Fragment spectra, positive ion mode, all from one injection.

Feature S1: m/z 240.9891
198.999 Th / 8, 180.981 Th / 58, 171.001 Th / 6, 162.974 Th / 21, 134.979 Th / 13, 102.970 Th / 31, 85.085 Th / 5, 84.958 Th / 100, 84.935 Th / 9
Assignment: Likely inorganic or metal-containing ion. (p = 0.80). Elutes at 7.9 min.

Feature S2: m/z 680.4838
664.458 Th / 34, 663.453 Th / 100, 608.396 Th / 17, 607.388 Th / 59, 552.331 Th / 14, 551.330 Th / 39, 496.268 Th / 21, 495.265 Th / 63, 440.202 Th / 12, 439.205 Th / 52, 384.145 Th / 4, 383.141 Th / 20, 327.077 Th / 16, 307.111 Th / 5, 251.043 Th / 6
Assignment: [M+NH4]+ of C42H63O4P, probably Tris(2,4-di-tert-butylphenyl)phosphate, CC(C)(C)c1ccc(OP(=O)(Oc2ccc(C(C)(C)C)cc2C(C)(C)C)Oc2ccc(C(C)(C)C)cc2C(C)(C)C)c(C(C)(C)C)c1. (p = 0.84). Elutes at 6.9 min.
Structure candidates for C42H63O4P [M+NH4]+, most likely first: Tris(2,4-di-tert-butylphenyl)phosphate, CC(C)(C)c1ccc(OP(=O)(Oc2ccc(C(C)(C)C)cc2C(C)(C)C)Oc2ccc(C(C)(C)C)cc2C(C)(C)C)c(C(C)(C)C)c1 84% | something else 16%
Peak formulas, by exact mass: 663.453: C42H64O4P+ (NH3 lost) | 607.388: C38H56O4P+ (C4H11N lost) | 551.330: C34H48O4P+ (C8H19N lost) | 495.265: C30H40O4P+ (C12H27N lost) | 440.202: C25H31NO4P+ | 439.205: C26H32O4P+ | 383.141: C22H24O4P+

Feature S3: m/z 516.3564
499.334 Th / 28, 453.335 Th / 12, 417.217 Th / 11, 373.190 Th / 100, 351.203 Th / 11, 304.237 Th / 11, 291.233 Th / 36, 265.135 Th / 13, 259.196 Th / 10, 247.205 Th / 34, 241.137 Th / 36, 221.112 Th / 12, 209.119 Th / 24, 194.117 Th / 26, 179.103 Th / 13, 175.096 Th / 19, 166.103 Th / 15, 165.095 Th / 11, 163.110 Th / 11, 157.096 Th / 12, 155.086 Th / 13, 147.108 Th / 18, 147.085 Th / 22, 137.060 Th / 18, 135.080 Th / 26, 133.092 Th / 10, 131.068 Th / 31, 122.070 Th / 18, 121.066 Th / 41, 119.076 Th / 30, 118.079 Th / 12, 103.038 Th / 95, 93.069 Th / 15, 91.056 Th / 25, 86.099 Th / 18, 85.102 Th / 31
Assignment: The ion is C27H50NO8+. A better scan would help confirm this. (p = 0.94). Elutes at 4.2 min.
Peak formulas, by exact mass: 373.190: C18H29O8+ (C9H21N lost) | 351.203: C16H31O8+ (C11H19N lost) | 291.233: C19H31O2+ | 247.205: C17H27O+ | 209.119: C12H17O3+ | 194.117: C11H16NO2+ | 175.096: C8H15O4+ | 163.110: C11H15O+ | 155.086: C12H11+ | 137.060: C8H9O2+ | 135.080: C9H11O+ | 121.066: C8H9O+ | 103.038: C4H7O3+ | 93.069: C7H9+ | 91.056: C7H7+ | 85.102: C6H13+

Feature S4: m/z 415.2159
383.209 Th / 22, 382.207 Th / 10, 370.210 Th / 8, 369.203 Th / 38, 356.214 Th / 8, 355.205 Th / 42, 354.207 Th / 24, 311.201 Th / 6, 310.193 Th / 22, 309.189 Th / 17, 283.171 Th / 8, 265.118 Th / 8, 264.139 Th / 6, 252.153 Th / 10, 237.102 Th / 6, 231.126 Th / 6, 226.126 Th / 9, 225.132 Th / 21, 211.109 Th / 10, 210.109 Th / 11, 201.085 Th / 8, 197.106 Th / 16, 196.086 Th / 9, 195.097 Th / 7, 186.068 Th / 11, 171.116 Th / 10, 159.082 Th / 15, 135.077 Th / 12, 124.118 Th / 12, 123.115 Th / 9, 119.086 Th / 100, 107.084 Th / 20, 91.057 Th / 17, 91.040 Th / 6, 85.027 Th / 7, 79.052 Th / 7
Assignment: Tentative composition C24H31O6+. A better scan would help confirm this. (p = 0.73). Elutes at 3.5 min.
Peak formulas, by exact mass: 369.203: C23H29O4+ (CH2O2 lost) | 311.201: C21H27O2+ (C3H4O4 lost) | 283.171: C19H23O2+ (C5H8O4 lost) | 225.132: C9H21O6+ (C15H10 lost) | 171.116: C13H15+ | 159.082: C11H11O+ | 123.115: C9H15+ | 119.086: C9H11+ | 107.084: C8H11+ | 91.040: C3H7O3+ | 85.027: C4H5O2+ | 79.052: C6H7+

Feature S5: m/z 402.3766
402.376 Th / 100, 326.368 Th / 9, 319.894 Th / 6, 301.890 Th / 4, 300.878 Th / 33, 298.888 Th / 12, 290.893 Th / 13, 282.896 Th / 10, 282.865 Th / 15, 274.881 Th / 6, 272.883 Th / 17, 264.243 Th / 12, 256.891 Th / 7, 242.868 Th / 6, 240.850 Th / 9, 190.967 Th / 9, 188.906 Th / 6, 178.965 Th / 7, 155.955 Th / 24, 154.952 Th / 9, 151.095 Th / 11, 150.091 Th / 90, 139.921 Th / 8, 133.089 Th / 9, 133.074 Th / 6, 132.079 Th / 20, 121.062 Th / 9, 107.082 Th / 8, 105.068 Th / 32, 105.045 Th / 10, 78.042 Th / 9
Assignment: Tentative composition C27H48NO+. A better scan would help confirm this. Elutes at 5.8 min.

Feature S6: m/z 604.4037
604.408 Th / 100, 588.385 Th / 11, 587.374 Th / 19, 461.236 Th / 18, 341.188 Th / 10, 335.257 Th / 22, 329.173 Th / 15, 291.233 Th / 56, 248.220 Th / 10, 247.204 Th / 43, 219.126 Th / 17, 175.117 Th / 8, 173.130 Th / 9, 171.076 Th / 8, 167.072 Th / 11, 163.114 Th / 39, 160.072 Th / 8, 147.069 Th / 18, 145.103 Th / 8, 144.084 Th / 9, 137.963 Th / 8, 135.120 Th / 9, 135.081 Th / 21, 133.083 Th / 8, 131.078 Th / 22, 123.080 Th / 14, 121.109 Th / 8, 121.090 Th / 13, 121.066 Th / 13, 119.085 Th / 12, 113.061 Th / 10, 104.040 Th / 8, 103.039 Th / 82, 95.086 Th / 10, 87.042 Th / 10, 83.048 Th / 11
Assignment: Tentative composition C31H58NO10+. A better scan would help confirm this. (p = 0.80). Elutes at 4.1 min.
Peak formulas, by exact mass: 604.408: C31H58NO10+ (precursor) | 587.374: C31H55O10+ (NH3 lost) | 461.236: C22H37O10+ (C9H21N lost) | 335.257: C21H35O3+ | 329.173: C20H25O4+ | 291.233: C19H31O2+ | 248.220: C13H30NO3+ | 247.204: C17H27O+ | 167.072: C9H11O3+ | 163.114: C11H15O+ | 145.103: C11H13+ | 135.081: C9H11O+ | 123.080: C8H11O+ | 121.066: C8H9O+ | 119.085: C9H11+ | 113.061: C6H9O2+ | 103.039: C4H7O3+ | 95.086: C7H11+ | 87.042: C4H7O2+ | 83.048: C5H7O+

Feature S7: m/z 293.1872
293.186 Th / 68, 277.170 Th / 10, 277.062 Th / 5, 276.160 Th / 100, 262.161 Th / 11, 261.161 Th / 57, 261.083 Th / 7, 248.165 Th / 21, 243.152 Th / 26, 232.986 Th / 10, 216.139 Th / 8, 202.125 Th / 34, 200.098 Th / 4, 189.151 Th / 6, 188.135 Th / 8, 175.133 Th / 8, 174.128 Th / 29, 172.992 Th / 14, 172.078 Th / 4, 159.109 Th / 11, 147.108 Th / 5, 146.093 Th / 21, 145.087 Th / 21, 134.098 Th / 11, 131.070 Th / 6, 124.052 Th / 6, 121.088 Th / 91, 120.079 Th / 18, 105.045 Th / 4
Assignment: Tentative composition C16H25N2O3+. (p = 0.65). Elutes at 1.8 min.
Peak formulas, by exact mass: 293.186: C16H25N2O3+ (precursor) | 276.160: C16H22NO3+ (NH3 lost) | 261.161: C15H21N2O2+ (CH4O lost) | 248.165: C15H22NO2+ (CH3NO lost) | 243.152: C15H19N2O+ (CH6O2 lost) | 216.139: C14H18NO+ (C2H7NO2 lost) | 202.125: C13H16NO+ (C3H9NO2 lost) | 174.128: C12H16N+ (C4H9NO3 lost) | 145.087: C7H13O3+ (C9H12N2 lost) | 134.098: C9H12N+ (C7H13NO3 lost) | 131.070: C6H11O3+ (C10H14N2 lost) | 105.045: C6H5N2+ (C10H20O3 lost)

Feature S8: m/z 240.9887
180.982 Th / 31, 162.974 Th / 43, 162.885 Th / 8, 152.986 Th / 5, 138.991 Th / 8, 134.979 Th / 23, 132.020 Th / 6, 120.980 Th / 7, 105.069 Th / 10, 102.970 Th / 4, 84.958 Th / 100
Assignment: Likely inorganic or metal-containing ion. (p = 0.80). Elutes at 7.9 min.

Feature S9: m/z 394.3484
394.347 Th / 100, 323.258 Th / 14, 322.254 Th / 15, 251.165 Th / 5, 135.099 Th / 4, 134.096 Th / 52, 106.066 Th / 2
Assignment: [M+H]+ of C28H43N; best candidate, uncertain: DODPA, CC(C)(C)CC(C)(C)c1ccc(Nc2ccc(C(C)(C)CC(C)(C)C)cc2)cc1. (p = 0.70). Elutes at 5.7 min.
Structure candidates for C28H43N [M+H]+, most likely first: DODPA, CC(C)(C)CC(C)(C)c1ccc(Nc2ccc(C(C)(C)CC(C)(C)C)cc2)cc1 70% | CCCCCC(C)(C)c1ccc(Nc2ccc(C(C)(C)CCCCC)cc2)cc1 12% | CCC(C)(C)C(C)(C)c1ccc(Nc2ccc(C(C)(C)C(C)(C)CC)cc2)cc1 4% | something else 14%
Peak formulas, by exact mass: 394.347: C28H44N+ (precursor) | 322.254: C23H32N+ (C5H12 lost) | 134.096: C9H12N+ | 106.066: C7H8N+

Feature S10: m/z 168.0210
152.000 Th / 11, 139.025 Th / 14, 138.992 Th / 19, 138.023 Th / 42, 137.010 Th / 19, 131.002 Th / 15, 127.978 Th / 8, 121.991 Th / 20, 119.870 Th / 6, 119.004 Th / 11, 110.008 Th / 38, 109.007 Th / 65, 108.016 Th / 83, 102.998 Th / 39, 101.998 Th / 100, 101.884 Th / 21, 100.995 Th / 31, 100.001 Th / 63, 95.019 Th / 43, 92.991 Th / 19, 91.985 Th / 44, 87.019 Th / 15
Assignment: Reads as calcium adduct ion (CaC5H8N2O2+). (p = 0.63). Elutes at 0.6 min.

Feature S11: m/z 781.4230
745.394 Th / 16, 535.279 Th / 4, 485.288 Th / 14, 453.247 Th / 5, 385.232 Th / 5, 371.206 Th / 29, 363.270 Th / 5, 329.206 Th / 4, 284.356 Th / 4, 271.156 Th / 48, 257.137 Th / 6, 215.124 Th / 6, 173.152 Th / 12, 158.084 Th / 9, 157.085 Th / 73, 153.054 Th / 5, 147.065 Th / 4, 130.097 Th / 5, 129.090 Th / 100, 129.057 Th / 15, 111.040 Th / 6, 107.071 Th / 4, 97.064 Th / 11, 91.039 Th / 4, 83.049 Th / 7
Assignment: [M+H]+ of C37H64O17; best candidate, uncertain: CCC(C)C(OC(=O)C(OC(C)=O)C(C)C)C(=O)OC(C(=O)OC(C(=O)OC(C(=O)OCC(O)C(O)C(O)C(O)CO)C(C)CC)C(C)CC)C(C)CC. (p = 0.50). Elutes at 4.2 min.
Structure candidates for C37H64O17 [M+H]+, most likely first: CCC(C)C(OC(=O)C(OC(C)=O)C(C)C)C(=O)OC(C(=O)OC(C(=O)OC(C(=O)OCC(O)C(O)C(O)C(O)CO)C(C)CC)C(C)CC)C(C)CC 50% | CCC(C)C(OC(C)=O)C(=O)OC(C(=O)OC(C(=O)OC(C(=O)OC(C(=O)OCC(O)C(O)C(O)C(O)CO)C(C)C)C(C)CC)C(C)CC)C(C)CC (in silico) 5% | something else 45%
Peak formulas, by exact mass: 745.394: C37H61O15+ (2 H2O lost) | 535.279: C25H43O12+ | 453.247: C24H37O8+ | 371.206: C19H31O7+ | 363.270: C26H35O+ | 271.156: C14H23O5+ | 257.137: C13H21O5+ | 173.152: C10H21O2+ | 157.085: C8H13O3+ | 153.054: C8H9O3+ | 147.065: C6H11O4+ | 129.090: C7H13O2+ | 107.071: C4H11O3+ | 97.064: C6H9O+ | 91.039: C3H7O3+ | 83.049: C5H7O+

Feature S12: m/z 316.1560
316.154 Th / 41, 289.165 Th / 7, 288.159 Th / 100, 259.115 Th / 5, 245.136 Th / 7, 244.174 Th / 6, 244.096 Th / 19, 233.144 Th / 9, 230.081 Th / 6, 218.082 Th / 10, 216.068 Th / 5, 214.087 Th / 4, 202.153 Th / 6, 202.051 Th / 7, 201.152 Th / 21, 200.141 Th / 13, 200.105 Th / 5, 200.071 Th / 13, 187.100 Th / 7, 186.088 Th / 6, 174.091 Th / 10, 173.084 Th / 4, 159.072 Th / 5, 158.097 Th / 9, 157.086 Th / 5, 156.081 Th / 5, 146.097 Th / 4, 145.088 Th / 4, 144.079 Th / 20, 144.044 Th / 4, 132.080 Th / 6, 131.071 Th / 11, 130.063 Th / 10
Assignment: Tentative composition C18H22NO4+. (p = 0.85). Elutes at 3.7 min.
Peak formulas, by exact mass: 316.154: C18H22NO4+ (precursor) | 288.159: C17H22NO3+ (CO lost) | 244.096: C14H14NO3+ (C4H8O lost) | 230.081: C13H12NO3+ (C5H10O lost) | 218.082: C12H12NO3+ (C6H10O lost) | 216.068: C12H10NO3+ (C6H12O lost) | 214.087: C13H12NO2+ (C5H10O2 lost) | 202.051: C11H8NO3+ (C7H14O lost) | 200.071: C12H10NO2+ (C6H12O2 lost) | 174.091: C11H12NO+ (C7H10O3 lost) | 158.097: C11H12N+ (C7H10O4 lost) | 157.086: C8H13O3+ (C10H9NO lost) | 156.081: C11H10N+ (C7H12O4 lost) | 146.097: C10H12N+ (C8H10O4 lost) | 144.079: C10H10N+ (C8H12O4 lost) | 144.044: C9H6NO+ (C9H16O3 lost) | 132.080: C9H10N+ (C9H12O4 lost) | 131.071: C6H11O3+ (C12H11NO lost)

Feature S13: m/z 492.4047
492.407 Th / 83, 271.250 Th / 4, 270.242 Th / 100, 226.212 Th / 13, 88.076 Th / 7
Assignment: [M+Na]+ of C28H55NO4; a weak lead is 2-[dodecanoyl(2-hydroxyethyl)amino]ethyl dodecanoate, CCCCCCCCCCCC(=O)OCCN(CCO)C(=O)CCCCCCCCCCC or something close to it. (p = 0.53). Elutes at 5.4 min.
Structure candidates for C28H55NO4 [M+Na]+, most likely first: 2-[dodecanoyl(2-hydroxyethyl)amino]ethyl dodecanoate, CCCCCCCCCCCC(=O)OCCN(CCO)C(=O)CCCCCCCCCCC 53% | something else 47%
Peak formulas, by exact mass: 492.407: C28H55NNaO4+ (precursor) | 270.242: C16H32NO2+ | 88.076: C4H10NO+

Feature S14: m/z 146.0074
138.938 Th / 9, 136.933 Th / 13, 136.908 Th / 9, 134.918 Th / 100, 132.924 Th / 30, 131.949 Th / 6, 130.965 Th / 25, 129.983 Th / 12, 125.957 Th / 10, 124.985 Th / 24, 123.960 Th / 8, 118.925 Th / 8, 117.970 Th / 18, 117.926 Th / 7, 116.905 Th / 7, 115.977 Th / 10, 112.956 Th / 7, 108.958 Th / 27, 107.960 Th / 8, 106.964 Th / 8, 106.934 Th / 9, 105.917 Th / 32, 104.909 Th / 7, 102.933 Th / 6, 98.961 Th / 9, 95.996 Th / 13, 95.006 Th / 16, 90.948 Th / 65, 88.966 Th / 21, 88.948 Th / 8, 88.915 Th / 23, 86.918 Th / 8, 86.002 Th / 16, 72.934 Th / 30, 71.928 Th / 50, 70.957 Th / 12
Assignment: Likely inorganic or metal-containing ion. A better scan would help confirm this. (p = 0.71). Elutes at 7.8 min.

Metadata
MS platform: Maxis II HD Bruker q-TOF
Run type: standard
Project: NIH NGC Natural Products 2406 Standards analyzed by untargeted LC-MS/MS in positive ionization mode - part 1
